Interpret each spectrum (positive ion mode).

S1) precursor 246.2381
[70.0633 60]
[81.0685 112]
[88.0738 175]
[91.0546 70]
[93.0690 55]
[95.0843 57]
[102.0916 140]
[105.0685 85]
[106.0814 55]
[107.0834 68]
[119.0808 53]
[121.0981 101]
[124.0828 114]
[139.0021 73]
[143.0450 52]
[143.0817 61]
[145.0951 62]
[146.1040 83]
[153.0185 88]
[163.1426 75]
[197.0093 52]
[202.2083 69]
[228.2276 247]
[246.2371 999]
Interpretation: Mass differences fit H2O to 228.2276. Fragments with one fitting formula: 88.0738 C4H10NO+. RT 304 s.

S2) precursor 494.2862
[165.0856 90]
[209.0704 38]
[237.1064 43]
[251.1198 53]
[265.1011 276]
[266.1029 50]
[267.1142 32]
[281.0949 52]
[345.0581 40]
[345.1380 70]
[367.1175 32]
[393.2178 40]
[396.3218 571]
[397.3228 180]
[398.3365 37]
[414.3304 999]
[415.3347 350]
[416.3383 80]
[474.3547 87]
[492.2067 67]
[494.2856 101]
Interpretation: Tentative composition C27H44NO5S+. A better scan would help confirm this. Some main peaks are unassigned, so the spectrum may be mixed. RT 285 s.

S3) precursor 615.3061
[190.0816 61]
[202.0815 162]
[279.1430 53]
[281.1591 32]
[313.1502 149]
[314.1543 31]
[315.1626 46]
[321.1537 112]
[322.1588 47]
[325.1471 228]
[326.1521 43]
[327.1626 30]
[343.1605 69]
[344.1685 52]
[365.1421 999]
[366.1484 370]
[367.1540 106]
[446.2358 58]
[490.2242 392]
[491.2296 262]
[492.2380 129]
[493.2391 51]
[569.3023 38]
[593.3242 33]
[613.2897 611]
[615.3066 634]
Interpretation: Tentatively Urobilinogen, CCC1=C(C)C(Cc2[nH]c(Cc3[nH]c(CC4NC(=O)C(C)=C4CC)c(C)c3CCC(=O)O)c(CCC(=O)O)c2C)NC1=O (C33H44N4O6, [M+Na]+). Class: Tetrapyrroles and derivatives. Estimated probability 0.62. RT 279 s.
Candidates for C33H44N4O6 [M+Na]+, with the chance of each: Urobilinogen, CCC1=C(C)C(Cc2[nH]c(Cc3[nH]c(CC4NC(=O)C(C)=C4CC)c(C)c3CCC(=O)O)c(CCC(=O)O)c2C)NC1=O (0.62); CCC1=C(C)C(Cc2[nH]c(Cc3[nH]c(CC4NC(=O)C(CC)=C4C)c(C)c3CCC(=O)O)c(CCC(=O)O)c2C)NC1=O (0.05); something else (0.33)

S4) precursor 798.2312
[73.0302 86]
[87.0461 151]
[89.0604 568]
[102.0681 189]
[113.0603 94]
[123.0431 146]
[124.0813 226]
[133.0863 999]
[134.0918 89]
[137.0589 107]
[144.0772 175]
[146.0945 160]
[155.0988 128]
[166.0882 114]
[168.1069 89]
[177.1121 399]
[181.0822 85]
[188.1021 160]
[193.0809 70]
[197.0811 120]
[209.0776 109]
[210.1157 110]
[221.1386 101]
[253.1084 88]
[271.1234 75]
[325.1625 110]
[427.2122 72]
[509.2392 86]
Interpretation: Fragments with one fitting formula: 89.0604 C4H9O2+, 73.0302 C3H5O2+. RT 325 s.

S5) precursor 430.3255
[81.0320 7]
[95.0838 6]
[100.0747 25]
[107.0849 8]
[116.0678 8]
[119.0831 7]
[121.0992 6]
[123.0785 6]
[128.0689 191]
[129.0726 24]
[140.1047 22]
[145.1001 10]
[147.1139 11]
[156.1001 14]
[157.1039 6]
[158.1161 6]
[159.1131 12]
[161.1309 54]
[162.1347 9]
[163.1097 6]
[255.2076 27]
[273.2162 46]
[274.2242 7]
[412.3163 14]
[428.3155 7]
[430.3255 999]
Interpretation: C27H44NO3+; most likely C27H43NO3 as [M+H]+. No structure assigned. Class: Steroids and steroid derivatives. Estimated probability 0.86. RT 284 s.
Annotated peaks: m/z 100.0747 C5H10NO+; m/z 107.0849 C8H11+; m/z 128.0689 C6H10NO2+; m/z 145.1001 C11H13+; m/z 156.1001 C8H14NO2+; m/z 161.1309 C12H17+; m/z 255.2076 C19H27+ loss of C8H17NO3; m/z 412.3163 C27H42NO2+ loss of H2O

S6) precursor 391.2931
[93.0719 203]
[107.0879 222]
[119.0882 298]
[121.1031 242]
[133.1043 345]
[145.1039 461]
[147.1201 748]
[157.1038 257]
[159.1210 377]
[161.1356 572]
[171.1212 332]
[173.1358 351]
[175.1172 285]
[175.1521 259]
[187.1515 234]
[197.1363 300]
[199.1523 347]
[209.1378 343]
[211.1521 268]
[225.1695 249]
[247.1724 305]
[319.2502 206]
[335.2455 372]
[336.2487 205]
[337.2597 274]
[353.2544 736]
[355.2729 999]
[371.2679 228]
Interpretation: Mass differences fit 2 H2O to 355.2729, 3 H2O to 337.2597. RT 321 s.

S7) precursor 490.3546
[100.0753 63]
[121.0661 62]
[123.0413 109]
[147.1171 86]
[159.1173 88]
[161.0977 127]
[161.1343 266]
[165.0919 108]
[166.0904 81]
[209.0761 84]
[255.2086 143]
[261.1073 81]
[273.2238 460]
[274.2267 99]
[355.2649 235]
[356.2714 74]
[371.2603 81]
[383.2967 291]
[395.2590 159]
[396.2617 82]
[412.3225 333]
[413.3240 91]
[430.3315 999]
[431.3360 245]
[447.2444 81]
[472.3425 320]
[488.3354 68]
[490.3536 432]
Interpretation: C29H48NO5+; most likely C29H47NO5 as [M+H]+. No structure assigned. Estimated probability 0.89. RT 311 s.
Annotated peaks: m/z 100.0753 C5H10NO+; m/z 121.0661 C8H9O+; m/z 147.1171 C11H15+; m/z 159.1173 C12H15+; m/z 161.0977 C11H13O+; m/z 165.0919 C10H13O2+; m/z 255.2086 C19H27+; m/z 273.2238 C19H29O+; m/z 355.2649 C24H35O2+ loss of C5H13NO3; m/z 383.2967 C26H39O2+ loss of C3H9NO3; m/z 395.2590 C26H35O3+ loss of C3H13NO2; m/z 412.3225 C27H42NO2+ loss of C2H6O3; m/z 430.3315 C27H44NO3+ loss of C2H4O2; m/z 472.3425 C29H46NO4+ loss of H2O; m/z 490.3536 C29H48NO5+ precursor
Candidates for C29H47NO5 [M+H]+, with the chance of each: CC(=O)OC1CC(CO)CNC12OC1CC3C4CCC5CC(O)CCC5(C)C4CCC3(C)C1C2C (in silico) (0.15); CC(=O)OC1CCC2(C)C(CCC3C2CCC2(C)C3CC3OC4(NCC(CO)CC4O)C(C)C32)C1 (in silico) (0.03); something else (0.82)

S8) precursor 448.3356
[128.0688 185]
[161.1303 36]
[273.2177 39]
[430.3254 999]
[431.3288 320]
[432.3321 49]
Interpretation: Tentative composition C27H46NO4+. A better scan would help confirm this. RT 284 s.

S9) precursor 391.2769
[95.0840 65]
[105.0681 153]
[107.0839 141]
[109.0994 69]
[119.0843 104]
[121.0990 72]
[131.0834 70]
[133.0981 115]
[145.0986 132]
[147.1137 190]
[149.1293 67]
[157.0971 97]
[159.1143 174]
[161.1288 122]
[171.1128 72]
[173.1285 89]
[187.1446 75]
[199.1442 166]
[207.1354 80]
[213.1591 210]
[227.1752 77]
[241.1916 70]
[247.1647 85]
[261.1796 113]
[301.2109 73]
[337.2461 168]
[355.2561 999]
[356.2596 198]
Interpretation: Formula candidates: C19H39N2O6+ (94% of fragment height). Mass differences fit 2 H2O to 355.2561, 3 H2O to 337.2461. RT 304 s.

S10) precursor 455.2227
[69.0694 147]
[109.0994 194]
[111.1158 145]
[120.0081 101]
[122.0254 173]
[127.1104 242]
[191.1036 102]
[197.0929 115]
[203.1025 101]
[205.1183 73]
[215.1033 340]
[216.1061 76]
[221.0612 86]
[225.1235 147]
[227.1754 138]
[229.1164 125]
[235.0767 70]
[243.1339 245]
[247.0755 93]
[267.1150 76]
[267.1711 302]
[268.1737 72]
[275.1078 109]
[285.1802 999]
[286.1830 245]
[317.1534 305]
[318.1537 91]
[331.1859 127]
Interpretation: Fragments with one fitting formula: 111.1158 C8H15+, 69.0694 C5H9+. RT 289 s.

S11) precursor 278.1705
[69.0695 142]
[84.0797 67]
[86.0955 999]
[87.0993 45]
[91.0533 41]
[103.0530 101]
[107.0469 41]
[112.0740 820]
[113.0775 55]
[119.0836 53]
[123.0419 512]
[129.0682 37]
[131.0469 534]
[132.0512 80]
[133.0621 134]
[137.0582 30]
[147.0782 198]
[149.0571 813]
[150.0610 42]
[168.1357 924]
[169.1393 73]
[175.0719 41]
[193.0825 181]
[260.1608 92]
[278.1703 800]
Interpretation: Fragments with one fitting formula: 86.0955 C5H12N+, 84.0797 C5H10N+, 69.0695 C5H9+. RT 289 s.

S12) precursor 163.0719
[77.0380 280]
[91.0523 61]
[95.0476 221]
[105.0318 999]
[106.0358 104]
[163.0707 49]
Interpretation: No confident match or formula. RT 301 s.

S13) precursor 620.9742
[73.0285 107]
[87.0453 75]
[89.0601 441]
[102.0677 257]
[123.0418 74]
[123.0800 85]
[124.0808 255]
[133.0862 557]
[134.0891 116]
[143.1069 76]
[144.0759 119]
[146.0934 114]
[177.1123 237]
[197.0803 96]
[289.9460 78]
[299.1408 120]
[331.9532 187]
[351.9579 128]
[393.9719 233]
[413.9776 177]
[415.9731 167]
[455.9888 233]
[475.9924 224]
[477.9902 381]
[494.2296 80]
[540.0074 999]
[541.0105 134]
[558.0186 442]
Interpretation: Likely inorganic or metal-containing ion. A better scan would help confirm this. Estimated probability 0.70. RT 326 s.

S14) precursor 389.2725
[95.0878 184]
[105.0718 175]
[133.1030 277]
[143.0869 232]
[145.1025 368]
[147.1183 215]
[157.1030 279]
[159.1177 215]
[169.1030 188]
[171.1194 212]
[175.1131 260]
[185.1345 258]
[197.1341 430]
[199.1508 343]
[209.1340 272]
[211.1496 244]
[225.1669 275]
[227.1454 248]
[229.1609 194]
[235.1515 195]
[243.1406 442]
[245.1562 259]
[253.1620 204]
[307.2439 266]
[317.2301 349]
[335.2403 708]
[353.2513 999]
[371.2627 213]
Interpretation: Tentatively 3-alpha-7-beta-12-keto, CC(CCC(=O)O)C1CCC2C3C(O)CC4CC(O)CCC4(C)C3CC(=O)C12C (C24H38O5, [M+H-H2O]+). Estimated probability 0.51. RT 323 s.
Annotated peaks: m/z 143.0869 C11H11+; m/z 145.1025 C11H13+; m/z 147.1183 C11H15+; m/z 159.1177 C12H15+; m/z 175.1131 C12H15O+; m/z 185.1345 C14H17+; m/z 197.1341 C15H17+ loss of C9H20O4; m/z 209.1340 C16H17+ loss of C8H20O4; m/z 211.1496 C16H19+ loss of C8H18O4; m/z 227.1454 C16H19O+ loss of C8H18O3; m/z 229.1609 C16H21O+ loss of C8H16O3; m/z 243.1406 C16H19O2+ loss of C8H18O2; m/z 245.1562 C16H21O2+ loss of C8H16O2; m/z 307.2439 C23H31+ loss of CH6O4; m/z 335.2403 C24H31O+ loss of 3 H2O; m/z 353.2513 C24H33O2+ loss of 2 H2O
Candidates, with the chance of each: 3-alpha-7-beta-12-keto, CC(CCC(=O)O)C1CCC2C3C(O)CC4CC(O)CCC4(C)C3CC(=O)C12C as [M+H-H2O]+ (0.51); 3alpha-Hydroxy-12-oxo-5beta-chol-8(14)-en-24-oic Acid, CC(CCC(=O)O)C1CCC2=C3CCC4CC(O)CCC4(C)C3CC(=O)C21C as [M+H]+ (0.09); something else (0.40)

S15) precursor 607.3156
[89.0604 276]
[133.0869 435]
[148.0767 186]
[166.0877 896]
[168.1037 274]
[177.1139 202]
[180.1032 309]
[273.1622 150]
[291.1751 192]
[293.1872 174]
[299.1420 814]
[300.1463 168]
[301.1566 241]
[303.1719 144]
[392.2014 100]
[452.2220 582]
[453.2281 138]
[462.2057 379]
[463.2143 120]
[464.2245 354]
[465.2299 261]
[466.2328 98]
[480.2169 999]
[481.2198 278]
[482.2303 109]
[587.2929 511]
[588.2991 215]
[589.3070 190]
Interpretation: C33H43N4O7+; most likely C33H42N4O7 as [M+H]+. No structure assigned. Estimated probability 0.85. RT 313 s.
Annotated peaks: m/z 148.0767 C9H10NO+; m/z 166.0877 C9H12NO2+; m/z 168.1037 C9H14NO2+; m/z 180.1032 C10H14NO2+; m/z 291.1751 C21H23O+; m/z 464.2245 C31H30NO3+ loss of C2H13N3O4; m/z 589.3070 C33H41N4O6+ loss of H2O

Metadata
Species: Homo sapiens
Instrument: maXis
This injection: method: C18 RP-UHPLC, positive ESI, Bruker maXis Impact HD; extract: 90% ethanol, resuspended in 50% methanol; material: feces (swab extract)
Dataset: feeding study
Repository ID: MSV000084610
